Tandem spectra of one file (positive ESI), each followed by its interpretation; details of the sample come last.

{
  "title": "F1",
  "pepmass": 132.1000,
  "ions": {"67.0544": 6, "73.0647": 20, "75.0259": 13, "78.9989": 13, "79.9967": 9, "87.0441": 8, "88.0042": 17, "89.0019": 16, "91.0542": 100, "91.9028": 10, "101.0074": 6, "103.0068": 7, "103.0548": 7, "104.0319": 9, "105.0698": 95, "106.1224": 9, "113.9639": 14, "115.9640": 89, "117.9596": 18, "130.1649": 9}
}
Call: By mass alone: 87.0441 C4H7O2+, 73.0647 C4H9O+. RT = 9.6 min

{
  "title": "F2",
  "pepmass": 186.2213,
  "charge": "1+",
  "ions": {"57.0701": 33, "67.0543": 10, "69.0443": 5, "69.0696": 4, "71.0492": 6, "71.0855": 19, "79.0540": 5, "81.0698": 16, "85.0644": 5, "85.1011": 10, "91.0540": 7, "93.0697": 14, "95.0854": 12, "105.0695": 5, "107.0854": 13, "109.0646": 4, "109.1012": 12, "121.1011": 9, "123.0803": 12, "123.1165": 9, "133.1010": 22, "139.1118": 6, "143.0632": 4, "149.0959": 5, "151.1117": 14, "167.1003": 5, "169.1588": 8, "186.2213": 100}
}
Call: Ion formula C12H28N+; adduct and structure open. RT = 9.6 min

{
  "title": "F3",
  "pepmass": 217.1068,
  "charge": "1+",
  "ions": {"67.0541": [8, "C5H7+ (C5H10O5 lost)"], "69.0700": [18, "C5H9+ (C5H8O5 lost)"], "81.0697": [9, "C6H9+ (C4H8O5 lost)"], "83.0491": [29, "C5H7O+ (C5H10O4 lost)"], "93.0696": [7, "C7H9+ (C3H8O5 lost)"], "95.0853": [20, "C7H11+ (C3H6O5 lost)"], "101.0595": [11, "C5H9O2+ (C5H8O3 lost)"], "105.0696": [11, "C8H9+ (C2H8O5 lost)"], "109.1009": [9, "C8H13+ (C2H4O5 lost)"], "111.0439": [52, "C6H7O2+ (C4H10O3 lost)"], "111.1167": [8, "C8H15+ (C2H2O5 lost)"], "119.0855": [14, "C9H11+ (CH6O5 lost)"], "121.1012": [9, "C9H13+ (CH4O5 lost)"], "131.0853": 11, "137.0959": [22, "C9H13O+ (CH4O4 lost)"], "141.0904": [7, "C8H13O2+ (C2H4O3 lost)"], "143.0851": 9, "155.0700": [100, "C8H11O3+ (C2H6O2 lost)"], "157.1011": 13, "159.1169": 11, "160.0518": 10, "171.1174": 7, "173.0806": [82, "C8H13O4+ (C2H4O lost)"], "199.0754": 9, "199.0964": [9, "C10H15O4+ (H2O lost)"], "199.1479": 13, "200.1276": 18, "217.1058": [68, "C10H17O5+ precursor"]}
}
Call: Ion formula C10H17O5+; adduct and structure open. This scan alone may not settle the call. RT = 9.6 min

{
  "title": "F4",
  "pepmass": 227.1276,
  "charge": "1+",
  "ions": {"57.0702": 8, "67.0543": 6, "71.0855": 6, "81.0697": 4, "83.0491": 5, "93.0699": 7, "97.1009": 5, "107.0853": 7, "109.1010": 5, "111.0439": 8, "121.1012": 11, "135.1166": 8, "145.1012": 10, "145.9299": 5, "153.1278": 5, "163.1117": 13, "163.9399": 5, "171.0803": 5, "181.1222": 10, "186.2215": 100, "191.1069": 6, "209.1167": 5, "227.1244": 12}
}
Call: Ion C12H19O4+, likely [M+H]+ of C12H18O4; structure open. Some main peaks are unassigned, so the spectrum may be mixed. RT = 9.7 min

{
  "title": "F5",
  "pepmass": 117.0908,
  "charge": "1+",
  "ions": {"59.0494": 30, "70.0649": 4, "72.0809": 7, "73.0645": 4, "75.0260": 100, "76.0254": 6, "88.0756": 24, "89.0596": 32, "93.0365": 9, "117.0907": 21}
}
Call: Best ion formula, uncertain: C6H13O2+. Some main peaks are unassigned, so the spectrum may be mixed. RT = 9.7 min

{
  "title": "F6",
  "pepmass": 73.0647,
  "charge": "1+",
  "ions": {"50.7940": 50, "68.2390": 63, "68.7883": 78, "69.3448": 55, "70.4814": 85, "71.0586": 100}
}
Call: Ion formula C4H9O+; adduct and structure open. This scan alone may not settle the call. RT = 9.7 min

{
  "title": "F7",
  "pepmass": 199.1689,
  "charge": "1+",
  "ions": {"57.0700": [10, "C4H9+ (C8H14O2 lost)"], "67.0541": [14, "C5H7+ (C7H16O2 lost)"], "69.0698": [32, "C5H9+ (C7H14O2 lost)"], "71.0488": [9, "C4H7O+ (C8H16O lost)"], "74.0963": 16, "79.0540": [11, "C6H7+ (C6H16O2 lost)"], "81.0697": [23, "C6H9+ (C6H14O2 lost)"], "83.0851": [7, "C6H11+ (C6H12O2 lost)"], "85.0646": [10, "C5H9O+ (C7H14O lost)"], "86.0598": 8, "93.0697": [14, "C7H9+ (C5H14O2 lost)"], "95.0853": [23, "C7H11+ (C5H12O2 lost)"], "96.9606": 10, "97.0646": [9, "C6H9O+ (C6H14O lost)"], "107.0853": [17, "C8H11+ (C4H12O2 lost)"], "109.1009": [11, "C8H13+ (C4H10O2 lost)"], "111.1167": [11, "C8H15+ (C4H8O2 lost)"], "121.1009": [23, "C9H13+ (C3H10O2 lost)"], "128.9503": 12, "135.1165": [20, "C10H15+ (C2H8O2 lost)"], "139.1115": [9, "C9H15O+ (C3H8O lost)"], "143.0854": 29, "157.1008": 100, "158.1044": 8, "163.1479": [7, "C12H19+ (2 H2O lost)"], "171.1163": 32, "181.1226": 8, "184.1246": 8}
}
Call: Ion formula C12H23O2+; adduct and structure open. RT = 9.8 min

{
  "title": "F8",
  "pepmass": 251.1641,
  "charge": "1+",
  "ions": {"59.0492": [16, "C3H7O+ (C12H16O2 lost)"], "81.0698": [17, "C6H9+ (C9H14O3 lost)"], "95.0857": [19, "C7H11+ (C8H12O3 lost)"], "99.0441": [16, "C5H7O2+ (C10H16O lost)"], "105.0698": [28, "C8H9+ (C7H14O3 lost)"], "107.0856": [20, "C8H11+ (C7H12O3 lost)"], "109.1009": [19, "C8H13+ (C7H10O3 lost)"], "119.0854": [22, "C9H11+ (C6H12O3 lost)"], "120.0570": [29, "C8H8O+•"], "121.1012": [23, "C9H13+ (C6H10O3 lost)"], "131.0856": [25, "C10H11+ (C5H12O3 lost)"], "133.1011": [18, "C10H13+ (C5H10O3 lost)"], "145.1009": [44, "C11H13+ (C4H10O3 lost)"], "147.1169": [34, "C11H15+ (C4H8O3 lost)"], "149.0233": 38, "159.0806": 16, "159.1169": [18, "C12H15+ (C3H8O3 lost)"], "160.0516": 53, "161.0963": [17, "C11H13O+ (C4H10O2 lost)"], "163.1121": [19, "C11H15O+ (C4H8O2 lost)"], "173.1319": [21, "C13H17+ (C2H6O3 lost)"], "187.1478": [24, "C14H19+ (CH2O2 + H2O lost)"], "195.1167": 100, "199.0752": 39, "205.1592": [21, "C14H21O+ (CH2O2 lost)"], "215.1432": [32, "C15H19O+ (2 H2O lost)"], "233.1531": [56, "C15H21O2+ (H2O lost)"], "236.1560": 29}
}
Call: Ion formula C15H23O3+; adduct and structure open. RT = 9.8 min

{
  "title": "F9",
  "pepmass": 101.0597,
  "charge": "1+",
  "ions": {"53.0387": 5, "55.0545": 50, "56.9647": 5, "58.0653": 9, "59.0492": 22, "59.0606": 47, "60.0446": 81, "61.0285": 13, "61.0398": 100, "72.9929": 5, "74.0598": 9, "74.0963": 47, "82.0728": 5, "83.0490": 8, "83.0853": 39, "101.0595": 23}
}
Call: Ion formula C5H9O2+; adduct and structure open. May be an in-source fragment. Some main peaks are unassigned, so the spectrum may be mixed. RT = 9.8 min

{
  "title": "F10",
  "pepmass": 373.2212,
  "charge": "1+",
  "ions": {"55.0546": [50, "C4H7+"], "67.0540": [26, "C5H7+"], "79.0541": [36, "C6H7+"], "81.0696": [28, "C6H9+"], "83.0488": [28, "C5H7O+"], "83.0854": [100, "C6H11+"], "93.0698": [50, "C7H9+"], "95.0853": [42, "C7H11+"], "97.0645": [28, "C6H9O+"], "97.1011": [67, "C7H13+"], "107.0853": [76, "C8H11+"], "111.0440": [32, "C6H7O2+"], "111.0802": [55, "C7H11O+"], "121.1010": [33, "C9H13+"], "125.0597": [28, "C7H9O2+"], "125.0960": [69, "C8H13O+"], "133.1012": [29, "C10H13+"], "137.0594": [37, "C8H9O2+"], "139.0751": [45, "C8H11O2+"], "149.0959": [29, "C10H13O+"], "151.0387": [36, "C8H7O3+"], "153.0903": [29, "C9H13O2+"], "157.0856": [45, "C8H13O3+"], "167.1064": [29, "C10H15O2+"], "171.1017": [50, "C9H15O3+"], "178.0618": [30, "C10H10O3+•"], "245.1900": [33, "C17H25O+ (C2H8O6 lost)"], "269.1882": 39}
}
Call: Best ion formula, uncertain: C19H33O7+. RT = 9.8 min

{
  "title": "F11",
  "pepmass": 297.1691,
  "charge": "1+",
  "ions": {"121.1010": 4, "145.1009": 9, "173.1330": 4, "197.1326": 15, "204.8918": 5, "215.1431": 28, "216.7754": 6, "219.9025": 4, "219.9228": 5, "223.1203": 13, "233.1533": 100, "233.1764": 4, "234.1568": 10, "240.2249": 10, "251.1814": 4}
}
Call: Precursor loses CH2O2 + H2O to 233.1533. Tentative formulas, best first: C16H25O5+ 0.53. Top candidate: [M+H]+ of C16H24O5. If C16H25O5+: main product ions: 233.1533 C15H21O2+, 215.1431 C15H19O+, 197.1326 C15H17+, 173.1330 C13H17+, 145.1009 C11H13+, 121.1010 C9H13+. RT = 9.8 min

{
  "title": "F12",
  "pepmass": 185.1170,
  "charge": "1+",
  "ions": {"55.0544": [11, "C4H7+ (C6H10O3 lost)"], "57.0336": [6, "C3H5O+ (C7H12O2 lost)"], "67.0542": [13, "C5H7+ (C5H10O3 lost)"], "69.0447": 7, "69.0698": [14, "C5H9+ (C5H8O3 lost)"], "71.0490": [8, "C4H7O+ (C6H10O2 lost)"], "75.0260": 8, "79.0540": [37, "C6H7+ (C4H10O3 lost)"], "81.0697": [49, "C6H9+ (C4H8O3 lost)"], "83.0489": [11, "C5H7O+ (C5H10O2 lost)"], "83.0852": [17, "C6H11+ (C4H6O3 lost)"], "85.0283": [55, "C4H5O2+ (C6H12O lost)"], "93.0698": [70, "C7H9+ (C3H8O3 lost)"], "95.0854": [17, "C7H11+ (C3H6O3 lost)"], "97.0645": [12, "C6H9O+ (C4H8O2 lost)"], "97.1010": [8, "C7H13+ (C3H4O3 lost)"], "107.0852": [44, "C8H11+ (C2H6O3 lost)"], "109.1012": [9, "C8H13+ (C2H4O3 lost)"], "111.0803": [9, "C7H11O+ (C3H6O2 lost)"], "121.1011": [95, "C9H13+ (CH2O2 + H2O lost)"], "125.0959": [6, "C8H13O+ (C2H4O2 lost)"], "131.0855": [15, "C10H11+ (3 H2O lost)"], "139.1113": [59, "C9H15O+ (CH2O2 lost)"], "143.0632": 11, "144.1380": 100, "149.0961": [31, "C10H13O+ (2 H2O lost)"], "149.1325": 6, "167.0985": 54}
}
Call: Ion C10H17O3+, likely [M+H]+ of C10H16O3; structure open. RT = 9.9 min

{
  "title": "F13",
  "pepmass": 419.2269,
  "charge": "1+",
  "ions": {"55.0545": [8, "C4H7+"], "67.0542": [7, "C5H7+"], "69.0699": [6, "C5H9+"], "79.0540": [7, "C6H7+"], "81.0697": [7, "C6H9+"], "83.0854": [43, "C6H11+"], "93.0698": [9, "C7H9+"], "95.0854": [11, "C7H11+"], "97.1010": [33, "C7H13+"], "107.0853": [14, "C8H11+"], "109.1009": [6, "C8H13+"], "111.0802": [29, "C7H11O+"], "125.0959": [56, "C8H13O+"], "135.0801": [9, "C9H11O+"], "139.0752": [19, "C8H11O2+"], "153.0908": [8, "C9H13O2+"], "157.0858": [49, "C8H13O3+"], "171.1013": [61, "C9H15O3+"], "175.0966": [8, "C8H15O4+"], "189.1119": [10, "C9H17O4+"], "213.1117": [75, "C11H17O4+"], "214.1148": 6, "227.1273": [100, "C12H19O4+ (C8H16O5 lost)"], "228.1306": 6, "229.1429": [10, "C12H21O4+ (C8H14O5 lost)"], "231.1224": [47, "C11H19O5+ (C9H16O4 lost)"], "245.1379": [48, "C12H21O5+ (C8H14O4 lost)"], "383.2055": [7, "C20H31O7+ (2 H2O lost)"]}
}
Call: Best ion formula, uncertain: C20H35O9+. RT = 10.0 min

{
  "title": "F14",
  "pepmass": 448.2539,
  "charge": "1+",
  "ions": {"81.0696": [8, "C6H9+"], "95.0853": [9, "C7H11+"], "97.1009": [9, "C7H13+"], "123.0803": [22, "C8H11O+"], "125.0960": [16, "C8H13O+"], "141.0908": [9, "C8H13O2+"], "151.0751": [9, "C9H11O2+"], "168.9477": 8, "169.0854": [9, "C9H13O3+"], "171.1013": [24, "C9H15O3+"], "187.0958": [6, "C9H15O4+"], "223.8394": 33, "227.1273": [100, "C12H19O4+"], "228.1311": 8, "233.9141": 12, "233.9402": 8, "243.1216": [14, "C12H19O5+"], "245.1381": [27, "C12H21O5+"], "248.9089": 8, "413.2152": [8, "C21H33O8+ (H2O + NH3 lost)"]}
}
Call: Ion C21H38NO9+, likely [M+NH4]+ of C21H34O9; structure open. RT = 10.0 min

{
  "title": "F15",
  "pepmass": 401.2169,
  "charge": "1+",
  "ions": {"55.0545": [41, "C4H7+"], "67.0542": [14, "C5H7+"], "69.0335": [5, "C4H5O+"], "69.0700": [20, "C5H9+"], "79.0542": [19, "C6H7+"], "81.0697": [17, "C6H9+"], "83.0854": [100, "C6H11+"], "93.0698": [13, "C7H9+"], "95.0853": [10, "C7H11+"], "97.0648": [10, "C6H9O+"], "97.1010": [67, "C7H13+"], "107.0854": [38, "C8H11+"], "111.0804": [54, "C7H11O+"], "125.0960": [100, "C8H13O+"], "129.0907": [6, "C7H13O2+"], "135.0805": [16, "C9H11O+"], "139.0752": [34, "C8H11O2+"], "149.0963": [5, "C10H13O+"], "153.0909": [10, "C9H13O2+"], "157.0859": [45, "C8H13O3+"], "167.1068": [18, "C10H15O2+"], "171.1014": [47, "C9H15O3+"], "189.1124": [10, "C9H17O4+"], "213.1118": [60, "C11H17O4+ (C9H16O4 lost)"], "227.1274": [80, "C12H19O4+ (C8H14O4 lost)"], "273.1849": [5, "C18H25O2+ (C2H8O6 lost)"], "275.2016": 8, "283.2631": 11}
}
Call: Best ion formula, uncertain: C20H33O8+. RT = 10.0 min

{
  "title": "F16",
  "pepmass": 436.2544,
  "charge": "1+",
  "ions": {"83.0854": [18, "C6H11+"], "97.1011": [15, "C7H13+"], "107.0854": [6, "C8H11+"], "111.0803": [16, "C7H11O+"], "125.0960": [27, "C8H13O+"], "135.0802": [4, "C9H11O+"], "139.0752": [12, "C8H11O2+"], "153.0908": [5, "C9H13O2+"], "157.0858": [32, "C8H13O3+"], "171.1013": [43, "C9H15O3+"], "175.0963": [6, "C8H15O4+"], "189.1119": [7, "C9H17O4+"], "213.1118": [89, "C11H17O4+"], "214.1151": 5, "227.1274": [100, "C12H19O4+"], "228.1309": 6, "231.1223": [49, "C11H19O5+"], "245.1380": [53, "C12H21O5+ (C8H17NO4 lost)"], "383.2054": [14, "C20H31O7+ (2 H2O + NH3 lost)"], "401.2164": [20, "C20H33O8+ (H2O + NH3 lost)"]}
}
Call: Best ion formula, uncertain: C20H38NO9+. RT = 10.0 min

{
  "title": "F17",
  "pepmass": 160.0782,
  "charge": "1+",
  "ions": {"55.0545": [5, "C4H7+ (C3H7NOS lost)"], "74.0420": 10, "75.0261": [54, "C3H7S+ (C4H7NO lost)"], "81.0698": [5, "C6H9+ (CH5NOS lost)"], "92.0526": [53, "C3H10NS+ (C4H4O lost)"], "95.0856": [17, "C7H11+ (H3NOS lost)"], "97.1010": [9, "C7H13+ (HNOS lost)"], "105.0699": 22, "114.0913": [18, "C6H12NO+ (CH2S lost)"], "117.0704": 6, "118.0318": [100, "C4H8NOS+ (C3H6 lost)"], "119.0855": 16, "125.0966": 5, "131.0855": 10, "133.0647": 20, "133.1013": 12, "136.0425": 21}
}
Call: Best ion formula, uncertain: C7H14NOS+. RT = 10.0 min

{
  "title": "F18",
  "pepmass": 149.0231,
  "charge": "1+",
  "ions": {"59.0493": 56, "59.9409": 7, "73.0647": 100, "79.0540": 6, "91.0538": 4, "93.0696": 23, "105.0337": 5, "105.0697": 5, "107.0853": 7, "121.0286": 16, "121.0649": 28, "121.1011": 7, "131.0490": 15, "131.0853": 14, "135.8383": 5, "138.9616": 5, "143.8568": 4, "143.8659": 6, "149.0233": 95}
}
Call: Best ion formula, uncertain: C8H5O3+. This scan alone may not settle the call. Some main peaks are unassigned, so the spectrum may be mixed. RT = 10.0 min

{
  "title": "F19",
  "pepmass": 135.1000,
  "ions": {"73.0647": [100, "C4H9O+ (C2H6O2 lost)"], "89.0596": [21, "C4H9O2+ (C2H6O lost)"]}
}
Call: Ion C6H15O3+, likely [M+H]+ of C6H14O3; structure open. Likely class: Organooxygen compounds. RT = 10.1 min.
Candidates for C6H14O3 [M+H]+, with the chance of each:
- 2-(2-Ethoxyethoxy)ethanol, CCOCCOCCO 22%
- not listed 78%

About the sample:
Listed for the study as a whole: Bacteria, Fungi
Mass spectrometer: Q Exactive Plus
Preparation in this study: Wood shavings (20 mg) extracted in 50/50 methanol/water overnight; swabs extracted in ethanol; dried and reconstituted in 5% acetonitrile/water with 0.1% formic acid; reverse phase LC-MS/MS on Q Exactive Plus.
Sample metadata: extract: 50% methanol soak; method: reverse phase LC-MS/MS, Q Exactive Plus; material: wood shavings extract
Study: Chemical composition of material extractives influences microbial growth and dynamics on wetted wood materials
Tags: metabolomics, built environment, wood
